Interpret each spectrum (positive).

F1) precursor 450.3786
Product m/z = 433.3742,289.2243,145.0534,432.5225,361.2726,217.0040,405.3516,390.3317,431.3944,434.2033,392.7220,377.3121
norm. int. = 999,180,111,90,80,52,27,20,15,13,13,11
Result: Ranked ion formulas (unconfirmed): C24H52NO6+ (50% of fragment height). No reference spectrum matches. RT = 15.6 min

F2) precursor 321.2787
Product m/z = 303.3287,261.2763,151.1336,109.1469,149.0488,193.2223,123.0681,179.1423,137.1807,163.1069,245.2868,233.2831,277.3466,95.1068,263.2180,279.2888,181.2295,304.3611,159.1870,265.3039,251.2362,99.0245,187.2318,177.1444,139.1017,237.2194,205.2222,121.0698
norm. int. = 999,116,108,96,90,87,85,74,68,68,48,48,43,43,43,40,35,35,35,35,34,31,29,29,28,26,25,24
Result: Ion formula C21H37O2+; adduct and structure open. This scan alone may not settle the call. Much of the strong signal is not assigned to this ion. RT = 16.0 min

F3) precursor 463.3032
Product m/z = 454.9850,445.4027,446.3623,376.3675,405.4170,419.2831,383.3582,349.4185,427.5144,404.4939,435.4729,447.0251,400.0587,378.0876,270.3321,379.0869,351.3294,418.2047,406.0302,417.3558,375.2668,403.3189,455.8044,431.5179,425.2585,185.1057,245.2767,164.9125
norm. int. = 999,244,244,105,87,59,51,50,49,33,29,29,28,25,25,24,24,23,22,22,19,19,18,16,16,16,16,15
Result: Tentative composition C25H44NaO6+. This ion alone may not settle the call. Much of the strong signal is not assigned to this ion. RT = 16.6 min

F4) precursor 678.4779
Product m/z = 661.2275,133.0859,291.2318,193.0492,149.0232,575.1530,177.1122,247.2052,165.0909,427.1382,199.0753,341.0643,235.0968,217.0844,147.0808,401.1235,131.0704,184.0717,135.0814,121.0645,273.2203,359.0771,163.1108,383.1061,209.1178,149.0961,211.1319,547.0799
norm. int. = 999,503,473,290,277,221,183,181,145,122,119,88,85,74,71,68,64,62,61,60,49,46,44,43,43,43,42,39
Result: Ion formula C35H68NO11+; adduct and structure open. Likely class: Phenol ethers. Estimated probability 0.93. RT = 16.6 min.
Peaks:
  121.0645 C8H9O+
  131.0704 C6H11O3+
  133.0859 C6H13O3+
  147.0808 C10H11O+
  149.0232 C8H5O3+
  149.0961 C10H13O+
  163.1108 C11H15O+
  165.0909 C10H13O2+
  177.1122 C8H17O4+
  193.0492 C10H9O4+
  199.0753 C13H11O2+
  209.1178 C12H17O3+
  211.1319 C12H19O3+
  235.0968 C13H15O4+
  247.2052 C17H27O+
  273.2203 C19H29O+
  291.2318 C19H31O2+

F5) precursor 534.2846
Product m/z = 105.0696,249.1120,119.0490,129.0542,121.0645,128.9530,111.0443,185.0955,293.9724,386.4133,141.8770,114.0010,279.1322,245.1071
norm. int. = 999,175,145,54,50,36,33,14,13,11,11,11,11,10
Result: Ranked ion formulas (unconfirmed): C32H40NO6+ (76% of fragment height). Under C32H40NO6+: peaks explained: 249.1120 C14H17O4+, 129.0542 C6H9O3+, 121.0645 C8H9O+, 119.0490 C8H7O+, 105.0696 C8H9+. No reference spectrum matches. RT = 17.0 min

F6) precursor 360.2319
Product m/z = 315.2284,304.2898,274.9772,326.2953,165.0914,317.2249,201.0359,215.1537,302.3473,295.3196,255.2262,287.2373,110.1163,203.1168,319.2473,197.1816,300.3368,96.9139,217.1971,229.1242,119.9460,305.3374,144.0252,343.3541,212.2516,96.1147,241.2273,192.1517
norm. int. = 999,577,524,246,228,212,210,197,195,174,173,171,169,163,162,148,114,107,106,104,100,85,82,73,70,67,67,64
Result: Precursor loses HNCO to 317.2249. Formula: undetermined. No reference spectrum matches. RT = 17.5 min

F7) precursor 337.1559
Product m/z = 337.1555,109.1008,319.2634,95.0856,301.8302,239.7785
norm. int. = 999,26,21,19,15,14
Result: Tentative composition C23H22NaO+. This ion alone may not settle the call. RT = 17.6 min

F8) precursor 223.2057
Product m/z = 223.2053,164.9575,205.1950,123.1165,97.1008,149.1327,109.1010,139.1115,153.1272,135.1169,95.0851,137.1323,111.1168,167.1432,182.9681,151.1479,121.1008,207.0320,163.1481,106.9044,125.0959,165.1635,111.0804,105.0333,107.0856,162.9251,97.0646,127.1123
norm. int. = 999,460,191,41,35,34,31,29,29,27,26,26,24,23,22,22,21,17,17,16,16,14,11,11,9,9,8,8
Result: C15H27O+; most likely C15H26O as [M+H]+. No structure assigned. RT = 17.6 min

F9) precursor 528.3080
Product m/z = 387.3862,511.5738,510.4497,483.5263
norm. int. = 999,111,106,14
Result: Ion formula C27H47NO7P+; adduct and structure open. This scan alone may not settle the call. Much of the strong signal is not assigned to this ion. RT = 17.9 min

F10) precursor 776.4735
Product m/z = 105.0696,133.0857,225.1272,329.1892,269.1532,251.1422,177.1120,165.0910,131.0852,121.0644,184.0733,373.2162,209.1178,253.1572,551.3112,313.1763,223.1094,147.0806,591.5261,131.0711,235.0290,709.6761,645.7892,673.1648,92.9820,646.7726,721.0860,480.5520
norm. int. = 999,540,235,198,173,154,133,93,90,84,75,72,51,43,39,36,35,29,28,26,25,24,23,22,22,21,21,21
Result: By mass alone: 133.0857 C6H13O3+, 131.0852 C10H11+, 105.0696 C8H9+. Possible markers: 133.0857 (polyethylene glycol unit). Formula: undetermined. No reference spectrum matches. RT = 18.0 min

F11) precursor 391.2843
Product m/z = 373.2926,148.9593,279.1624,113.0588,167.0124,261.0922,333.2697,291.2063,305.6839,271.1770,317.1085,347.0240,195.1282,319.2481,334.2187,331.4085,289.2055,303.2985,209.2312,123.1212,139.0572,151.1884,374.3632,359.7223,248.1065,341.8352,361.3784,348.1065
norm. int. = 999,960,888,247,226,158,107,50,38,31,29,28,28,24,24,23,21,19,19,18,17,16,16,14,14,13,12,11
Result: Tentative composition C24H39O4+. Much of the strong signal is not assigned to this ion. RT = 18.3 min

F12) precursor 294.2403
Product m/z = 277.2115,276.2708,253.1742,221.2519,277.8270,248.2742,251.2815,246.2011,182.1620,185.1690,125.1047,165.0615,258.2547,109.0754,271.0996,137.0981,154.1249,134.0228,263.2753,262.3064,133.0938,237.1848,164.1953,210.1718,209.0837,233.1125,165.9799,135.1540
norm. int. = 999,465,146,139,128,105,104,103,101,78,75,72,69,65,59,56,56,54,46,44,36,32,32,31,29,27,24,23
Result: Ion formula C16H33NNaO2+; adduct and structure open. This ion alone may not settle the call. RT = 18.4 min

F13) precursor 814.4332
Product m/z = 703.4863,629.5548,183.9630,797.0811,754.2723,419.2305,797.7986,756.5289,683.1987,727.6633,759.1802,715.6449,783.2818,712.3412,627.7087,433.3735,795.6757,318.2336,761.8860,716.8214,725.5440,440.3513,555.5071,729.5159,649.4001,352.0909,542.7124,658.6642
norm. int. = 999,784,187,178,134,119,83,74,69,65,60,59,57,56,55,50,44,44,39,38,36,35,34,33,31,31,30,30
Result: Tentative composition C51H60NO8+. This scan alone may not settle the call. Much of the strong signal is not assigned to this ion. RT = 18.6 min

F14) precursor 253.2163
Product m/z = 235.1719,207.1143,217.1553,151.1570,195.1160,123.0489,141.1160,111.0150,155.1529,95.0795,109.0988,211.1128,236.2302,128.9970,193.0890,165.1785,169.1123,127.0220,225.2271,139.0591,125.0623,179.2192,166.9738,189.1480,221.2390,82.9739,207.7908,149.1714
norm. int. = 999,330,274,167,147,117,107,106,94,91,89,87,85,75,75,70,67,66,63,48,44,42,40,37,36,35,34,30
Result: Ion formula C16H29O2+; adduct and structure open. This scan alone may not settle the call. Much of the strong signal is not assigned to this ion. RT = 18.7 min

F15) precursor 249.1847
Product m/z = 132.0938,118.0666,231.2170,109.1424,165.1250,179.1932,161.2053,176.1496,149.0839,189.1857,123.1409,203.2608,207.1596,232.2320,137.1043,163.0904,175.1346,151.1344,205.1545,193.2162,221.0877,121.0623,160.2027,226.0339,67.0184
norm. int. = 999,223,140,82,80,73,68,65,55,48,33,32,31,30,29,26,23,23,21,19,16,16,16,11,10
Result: Tentative composition C16H25O2+. Likely class: Benzene and substituted derivatives. Estimated probability 0.61. RT = 18.8 min.
Peaks:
  132.0938 C10H12+•

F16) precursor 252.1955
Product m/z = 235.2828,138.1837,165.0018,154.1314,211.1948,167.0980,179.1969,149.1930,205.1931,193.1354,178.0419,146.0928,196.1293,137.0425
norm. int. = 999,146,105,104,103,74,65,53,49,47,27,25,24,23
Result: Tentative composition C15H26NO2+. This scan alone may not settle the call. Much of the strong signal is not assigned to this ion. RT = 18.9 min

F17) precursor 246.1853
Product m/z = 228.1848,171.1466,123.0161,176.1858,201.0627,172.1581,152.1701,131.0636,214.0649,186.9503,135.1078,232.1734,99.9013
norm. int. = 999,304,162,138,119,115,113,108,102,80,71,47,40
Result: Tentative composition C16H24NO+. This scan alone may not settle the call. Much of the strong signal is not assigned to this ion. RT = 19.3 min

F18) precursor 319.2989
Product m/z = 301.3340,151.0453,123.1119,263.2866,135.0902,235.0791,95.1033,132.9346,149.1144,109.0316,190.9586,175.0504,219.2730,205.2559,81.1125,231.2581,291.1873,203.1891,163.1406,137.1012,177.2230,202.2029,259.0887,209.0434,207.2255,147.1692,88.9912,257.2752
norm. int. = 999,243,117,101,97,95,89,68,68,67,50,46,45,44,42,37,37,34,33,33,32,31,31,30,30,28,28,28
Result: Ion formula C22H39O+; adduct and structure open. This scan alone may not settle the call. Much of the strong signal is not assigned to this ion. RT = 21.3 min

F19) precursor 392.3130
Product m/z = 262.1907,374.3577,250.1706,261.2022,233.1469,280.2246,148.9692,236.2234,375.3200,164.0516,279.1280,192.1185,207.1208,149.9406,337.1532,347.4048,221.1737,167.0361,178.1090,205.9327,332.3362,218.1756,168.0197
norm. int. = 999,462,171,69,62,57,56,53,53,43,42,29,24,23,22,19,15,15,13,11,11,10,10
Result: Tentatively the lipid FA 18:1 amide of diethanolamine (C22H43NO3, [M+Na]+). This ion alone may not settle the call. Estimated probability 0.66. RT = 21.5 min.
Peaks:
  280.2246 C15H31NNaO2+

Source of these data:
Source: Homo sapiens
Acquired on: LTQ Orbitrap Velos
Treatment: icMERS-CoV infection
Material: primary lung fibroblasts
Method: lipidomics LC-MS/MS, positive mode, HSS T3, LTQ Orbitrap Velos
Time: 48 h
Dataset: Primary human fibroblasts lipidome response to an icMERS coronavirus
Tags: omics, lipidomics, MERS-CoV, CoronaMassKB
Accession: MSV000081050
